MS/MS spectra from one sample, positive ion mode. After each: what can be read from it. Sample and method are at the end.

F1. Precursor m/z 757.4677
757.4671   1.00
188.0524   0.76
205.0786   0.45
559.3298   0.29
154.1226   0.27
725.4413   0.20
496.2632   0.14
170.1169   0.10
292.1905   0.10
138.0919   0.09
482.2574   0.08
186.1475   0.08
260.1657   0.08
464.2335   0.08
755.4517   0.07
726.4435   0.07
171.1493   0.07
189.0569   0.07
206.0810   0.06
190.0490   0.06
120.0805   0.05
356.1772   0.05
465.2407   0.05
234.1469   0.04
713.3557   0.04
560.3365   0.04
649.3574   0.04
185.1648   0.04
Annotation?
Losses from the precursor: CH4O to 725.4413. [M+H]+ of C40H64N6O6S; a weak lead is CCC(C)C(C(CC(=O)N1CCCC1C(OC)C(C)C(=O)NC(Cc1ccccc1)c1nccs1)OC)N(C)C(=O)C(NC(=O)C(N)C(C)C)C(C)C or something close to it. Retention 3.1 min.
Candidates for C40H64N6O6S [M+H]+, with the chance of each: 0.18 CCC(C)C(C(CC(=O)N1CCCC1C(OC)C(C)C(=O)NC(Cc1ccccc1)c1nccs1)OC)N(C)C(=O)C(NC(=O)C(C)(C)NC)C(C)C; 0.07 CCC(C)C(C(CC(=O)N1CCCC1C(OC)C(C)C(=O)NC(Cc1ccccc1)c1nccs1)OC)N(C)C(=O)C(NC(=O)C(C)(C)CN)C(C)C; 0.04 CCC(C)C(C(CC(=O)N1CCCC1C(OC)C(C)C(=O)NC(Cc1ccccc1)c1nccs1)OC)N(C)C(=O)C(NC(=O)C(N)C(C)C)C(C)C; 0.71 not listed

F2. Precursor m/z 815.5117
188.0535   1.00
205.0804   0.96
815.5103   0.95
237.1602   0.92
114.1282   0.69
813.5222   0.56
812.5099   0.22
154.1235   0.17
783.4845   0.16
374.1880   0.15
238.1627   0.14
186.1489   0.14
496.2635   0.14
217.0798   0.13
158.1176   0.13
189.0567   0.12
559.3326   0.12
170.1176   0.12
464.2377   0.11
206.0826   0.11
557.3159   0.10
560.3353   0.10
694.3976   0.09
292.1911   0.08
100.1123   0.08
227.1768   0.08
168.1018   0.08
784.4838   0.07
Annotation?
Losses from the precursor: CH4O to 783.4845. Ion C43H71N6O7S+, likely [M+H]+ of C43H70N6O7S; structure open. This scan alone may not settle the call. Retention 3.2 min.

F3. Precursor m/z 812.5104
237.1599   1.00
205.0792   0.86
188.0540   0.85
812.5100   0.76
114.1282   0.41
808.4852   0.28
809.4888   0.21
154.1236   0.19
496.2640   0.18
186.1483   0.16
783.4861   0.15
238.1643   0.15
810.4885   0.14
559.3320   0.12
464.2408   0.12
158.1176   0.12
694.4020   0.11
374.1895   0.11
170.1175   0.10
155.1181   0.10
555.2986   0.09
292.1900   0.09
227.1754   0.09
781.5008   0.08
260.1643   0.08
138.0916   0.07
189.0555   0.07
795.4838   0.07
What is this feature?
Ion C43H70N7O6S+, likely [M+H]+ of C43H69N7O6S; structure open. Likely class: Peptidomimetics. Retention 3.2 min.
Candidates for C43H66N6O6S [M+NH4]+, with the chance of each: 0.16 CCC(C)C(C(CC(=O)N1CCCC1C(OC)C(C)C(=O)NC(Cc1ccccc1)c1nccs1)OC)N(C)C(=O)C(NC(=O)C1C2CCC(C2)N1C)C(C)C; 0.84 not listed

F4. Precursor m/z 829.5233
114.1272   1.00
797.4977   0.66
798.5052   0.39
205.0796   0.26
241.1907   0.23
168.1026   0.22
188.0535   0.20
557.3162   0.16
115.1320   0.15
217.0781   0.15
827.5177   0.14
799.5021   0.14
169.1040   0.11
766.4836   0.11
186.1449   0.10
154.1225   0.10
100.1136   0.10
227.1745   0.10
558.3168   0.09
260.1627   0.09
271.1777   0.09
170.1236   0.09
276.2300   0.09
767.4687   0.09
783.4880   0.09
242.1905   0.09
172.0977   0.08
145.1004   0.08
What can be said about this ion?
Losses from the precursor: CH4O to 797.4977. By mass alone: 145.1004 C11H13+, 114.1272 C7H16N+. Retention 3.2 min.

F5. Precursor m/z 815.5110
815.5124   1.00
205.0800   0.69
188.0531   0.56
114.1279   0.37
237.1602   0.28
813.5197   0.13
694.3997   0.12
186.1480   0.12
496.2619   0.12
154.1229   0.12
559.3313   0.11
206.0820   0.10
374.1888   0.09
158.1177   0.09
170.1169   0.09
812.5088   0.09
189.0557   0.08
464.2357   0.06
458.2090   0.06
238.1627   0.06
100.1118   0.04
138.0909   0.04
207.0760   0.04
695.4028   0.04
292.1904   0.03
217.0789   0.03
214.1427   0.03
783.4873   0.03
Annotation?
Ion C43H71N6O7S+, likely [M+H]+ of C43H70N6O7S; structure open. Retention 3.2 min.

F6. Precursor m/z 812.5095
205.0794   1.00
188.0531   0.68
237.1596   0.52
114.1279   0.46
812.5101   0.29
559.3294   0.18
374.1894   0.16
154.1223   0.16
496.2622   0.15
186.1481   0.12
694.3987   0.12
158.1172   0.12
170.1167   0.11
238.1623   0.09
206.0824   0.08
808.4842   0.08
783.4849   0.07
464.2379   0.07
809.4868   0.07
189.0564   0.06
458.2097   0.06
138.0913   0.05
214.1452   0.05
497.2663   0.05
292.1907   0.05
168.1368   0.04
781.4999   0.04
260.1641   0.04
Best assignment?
Ion C43H70N7O6S+, likely [M+H]+ of C43H69N7O6S; structure open. Likely class: Peptidomimetics. Retention 3.2 min.
Candidates for C43H66N6O6S [M+NH4]+, with the chance of each: 0.16 CCC(C)C(C(CC(=O)N1CCCC1C(OC)C(C)C(=O)NC(Cc1ccccc1)c1nccs1)OC)N(C)C(=O)C(NC(=O)C1C2CCC(C2)N1C)C(C)C; 0.84 not listed

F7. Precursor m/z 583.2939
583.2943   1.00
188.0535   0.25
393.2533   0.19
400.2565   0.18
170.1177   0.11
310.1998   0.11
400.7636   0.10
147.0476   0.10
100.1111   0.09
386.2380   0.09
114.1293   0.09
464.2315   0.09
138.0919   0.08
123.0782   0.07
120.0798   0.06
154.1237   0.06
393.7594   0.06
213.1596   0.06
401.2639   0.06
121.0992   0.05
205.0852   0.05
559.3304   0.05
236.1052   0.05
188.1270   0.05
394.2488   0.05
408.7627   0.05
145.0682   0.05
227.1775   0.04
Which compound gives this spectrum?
By mass alone: 138.0919 C8H12NO+, 100.1111 C6H14N+. Retention 3.2 min.

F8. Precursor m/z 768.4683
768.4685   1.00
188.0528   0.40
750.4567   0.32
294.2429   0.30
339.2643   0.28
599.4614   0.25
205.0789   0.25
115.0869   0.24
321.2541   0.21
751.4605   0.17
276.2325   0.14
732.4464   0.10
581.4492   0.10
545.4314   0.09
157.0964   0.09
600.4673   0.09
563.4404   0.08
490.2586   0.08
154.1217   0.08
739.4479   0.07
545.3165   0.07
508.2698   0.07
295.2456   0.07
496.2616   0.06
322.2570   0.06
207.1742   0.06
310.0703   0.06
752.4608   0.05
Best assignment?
Losses from the precursor: H2O to 750.4567, 2 H2O to 732.4464. By mass alone: 115.0869 C5H11N2O+. Retention 3.3 min.

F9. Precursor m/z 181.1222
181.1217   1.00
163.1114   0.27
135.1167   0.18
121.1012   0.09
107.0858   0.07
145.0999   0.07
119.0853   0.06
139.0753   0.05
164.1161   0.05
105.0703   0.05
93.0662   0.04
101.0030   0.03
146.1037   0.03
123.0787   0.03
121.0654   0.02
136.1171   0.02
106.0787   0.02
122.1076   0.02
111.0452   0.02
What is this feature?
Losses from the precursor: H2O to 163.1114, 2 H2O to 145.0999, CH2O2 to 135.1167, C2H4O2 to 121.1012. [M+H]+ of C11H16O2, probably Dihydroactinidiolide, CC1(C)CCCC2(C)OC(=O)C=C12. Retention 3.3 min.
Candidates for C11H16O2 [M+H]+, with the chance of each: 0.80 Dihydroactinidiolide, CC1(C)CCCC2(C)OC(=O)C=C12; 0.20 not listed

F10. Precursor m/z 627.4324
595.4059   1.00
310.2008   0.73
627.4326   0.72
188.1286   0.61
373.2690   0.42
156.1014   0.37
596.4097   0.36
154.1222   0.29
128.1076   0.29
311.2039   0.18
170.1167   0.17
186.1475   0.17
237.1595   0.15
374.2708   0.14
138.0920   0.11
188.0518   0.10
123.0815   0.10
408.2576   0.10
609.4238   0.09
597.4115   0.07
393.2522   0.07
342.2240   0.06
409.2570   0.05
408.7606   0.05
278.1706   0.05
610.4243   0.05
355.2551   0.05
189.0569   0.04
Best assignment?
Losses from the precursor: CH4O to 595.4059. By mass alone: 138.0920 C8H12NO+, 128.1076 C7H14NO+, 123.0815 C8H11O+. Candidate ion formulas, none certain: C32H59N4O8+ (score 0.24, explains 94%). Retention 3.3 min.

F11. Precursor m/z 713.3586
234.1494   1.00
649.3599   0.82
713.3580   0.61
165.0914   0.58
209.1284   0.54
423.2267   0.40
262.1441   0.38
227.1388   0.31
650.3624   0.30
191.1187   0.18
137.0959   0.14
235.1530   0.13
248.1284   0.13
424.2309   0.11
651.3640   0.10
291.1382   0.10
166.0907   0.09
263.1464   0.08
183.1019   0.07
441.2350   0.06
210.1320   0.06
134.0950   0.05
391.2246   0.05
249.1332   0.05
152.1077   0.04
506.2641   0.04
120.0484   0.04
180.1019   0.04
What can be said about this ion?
Ion formula probably C37H53N4O8S+. Retention 3.3 min.

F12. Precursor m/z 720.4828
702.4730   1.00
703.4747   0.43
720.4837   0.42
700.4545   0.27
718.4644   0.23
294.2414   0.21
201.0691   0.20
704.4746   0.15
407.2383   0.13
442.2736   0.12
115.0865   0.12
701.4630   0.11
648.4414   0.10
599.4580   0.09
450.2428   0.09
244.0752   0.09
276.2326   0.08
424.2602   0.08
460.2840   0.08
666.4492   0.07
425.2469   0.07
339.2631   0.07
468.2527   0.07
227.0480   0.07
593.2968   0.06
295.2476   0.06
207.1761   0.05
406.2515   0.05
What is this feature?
Losses from the precursor: H2O to 702.4730. By mass alone: 115.0865 C5H11N2O+. Retention 3.3 min.

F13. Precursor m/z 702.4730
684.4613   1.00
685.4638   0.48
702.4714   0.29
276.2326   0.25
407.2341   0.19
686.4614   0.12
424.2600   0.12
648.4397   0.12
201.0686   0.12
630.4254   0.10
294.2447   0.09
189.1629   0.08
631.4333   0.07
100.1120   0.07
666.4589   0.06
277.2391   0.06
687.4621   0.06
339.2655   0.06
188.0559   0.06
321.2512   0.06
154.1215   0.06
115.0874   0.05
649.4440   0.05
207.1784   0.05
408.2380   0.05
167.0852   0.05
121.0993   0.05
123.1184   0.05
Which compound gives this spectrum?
Losses from the precursor: H2O to 684.4613, 3 H2O to 648.4397. By mass alone: 115.0874 C5H11N2O+, 100.1120 C6H14N+. Retention 3.3 min.

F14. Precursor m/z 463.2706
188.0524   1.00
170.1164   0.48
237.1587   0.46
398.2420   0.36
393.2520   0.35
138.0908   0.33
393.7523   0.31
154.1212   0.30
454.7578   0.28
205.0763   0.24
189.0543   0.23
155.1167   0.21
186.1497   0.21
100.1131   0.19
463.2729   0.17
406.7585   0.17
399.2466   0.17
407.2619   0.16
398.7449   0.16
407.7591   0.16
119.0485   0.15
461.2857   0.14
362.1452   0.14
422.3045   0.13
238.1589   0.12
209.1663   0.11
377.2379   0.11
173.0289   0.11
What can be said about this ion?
By mass alone: 100.1131 C6H14N+. Retention 3.3 min.

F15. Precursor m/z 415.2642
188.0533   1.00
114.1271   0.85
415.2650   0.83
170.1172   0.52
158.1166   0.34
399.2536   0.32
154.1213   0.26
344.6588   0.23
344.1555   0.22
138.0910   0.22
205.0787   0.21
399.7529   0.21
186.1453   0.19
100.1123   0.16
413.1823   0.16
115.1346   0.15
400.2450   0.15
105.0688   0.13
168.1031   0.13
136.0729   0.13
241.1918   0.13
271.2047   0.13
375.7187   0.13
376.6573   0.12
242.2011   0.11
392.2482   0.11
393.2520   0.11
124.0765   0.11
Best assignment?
By mass alone: 124.0765 C7H10NO+, 114.1271 C7H16N+, 100.1123 C6H14N+. Retention 3.3 min.

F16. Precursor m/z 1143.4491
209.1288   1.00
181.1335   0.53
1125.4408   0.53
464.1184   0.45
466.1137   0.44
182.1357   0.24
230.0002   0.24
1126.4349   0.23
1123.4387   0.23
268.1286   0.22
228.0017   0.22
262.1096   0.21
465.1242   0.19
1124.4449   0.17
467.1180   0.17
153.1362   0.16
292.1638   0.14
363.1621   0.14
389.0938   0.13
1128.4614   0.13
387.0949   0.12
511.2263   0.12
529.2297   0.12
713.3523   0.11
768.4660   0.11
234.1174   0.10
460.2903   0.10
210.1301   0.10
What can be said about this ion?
Losses from the precursor: H2O to 1125.4408, HF to 1123.4387. Retention 3.3 min.

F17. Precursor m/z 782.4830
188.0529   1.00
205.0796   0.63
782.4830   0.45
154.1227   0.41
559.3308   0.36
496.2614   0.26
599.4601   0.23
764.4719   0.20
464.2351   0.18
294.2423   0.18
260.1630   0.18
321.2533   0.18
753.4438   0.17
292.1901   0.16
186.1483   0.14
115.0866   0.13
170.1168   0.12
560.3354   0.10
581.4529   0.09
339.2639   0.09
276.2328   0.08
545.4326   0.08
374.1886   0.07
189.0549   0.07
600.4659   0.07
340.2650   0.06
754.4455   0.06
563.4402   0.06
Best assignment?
Losses from the precursor: H2O to 764.4719. By mass alone: 115.0866 C5H11N2O+. Retention 3.4 min.

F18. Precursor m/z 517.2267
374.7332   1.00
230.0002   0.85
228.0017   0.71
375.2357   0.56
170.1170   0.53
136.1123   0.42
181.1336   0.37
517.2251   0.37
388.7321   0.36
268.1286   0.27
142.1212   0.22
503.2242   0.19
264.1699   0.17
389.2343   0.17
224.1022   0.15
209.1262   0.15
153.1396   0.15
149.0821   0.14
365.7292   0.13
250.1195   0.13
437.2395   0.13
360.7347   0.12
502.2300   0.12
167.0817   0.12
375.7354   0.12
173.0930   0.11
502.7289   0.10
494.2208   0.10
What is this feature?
By mass alone: 153.1396 C9H17N2+, 136.1123 C9H14N+. Retention 3.4 min.

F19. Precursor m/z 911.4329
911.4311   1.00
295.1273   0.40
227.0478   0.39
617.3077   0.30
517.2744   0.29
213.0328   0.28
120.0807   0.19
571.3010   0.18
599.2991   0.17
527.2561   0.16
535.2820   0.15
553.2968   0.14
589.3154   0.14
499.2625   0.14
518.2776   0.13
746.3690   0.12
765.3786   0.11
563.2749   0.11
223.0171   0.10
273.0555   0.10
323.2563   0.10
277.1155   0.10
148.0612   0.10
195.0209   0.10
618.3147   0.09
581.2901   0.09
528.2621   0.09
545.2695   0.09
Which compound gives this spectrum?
By mass alone: 120.0807 C8H10N+. Possible markers: 120.0807 (phenylalanine immonium). Retention 3.4 min.

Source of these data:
Sample origin: Cyanobacteria
Mass spectrometer: maXis
Study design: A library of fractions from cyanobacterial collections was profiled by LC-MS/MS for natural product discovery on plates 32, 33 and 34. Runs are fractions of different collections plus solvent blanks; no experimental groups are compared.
Dataset: Cyanobacteria Plate 32 33 34
MassIVE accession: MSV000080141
